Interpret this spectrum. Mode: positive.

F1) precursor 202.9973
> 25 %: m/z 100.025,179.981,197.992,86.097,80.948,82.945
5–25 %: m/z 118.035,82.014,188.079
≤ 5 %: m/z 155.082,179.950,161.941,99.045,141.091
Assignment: Reads as inorganic or metal-containing ion. A better scan would help confirm this. RT = 46 s

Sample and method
Source given for the study: environmental samples
Acquired on: Q Exactive
Extract: PPL solid-phase extraction
Material: seawater dissolved organic matter
Method: positive mode
Data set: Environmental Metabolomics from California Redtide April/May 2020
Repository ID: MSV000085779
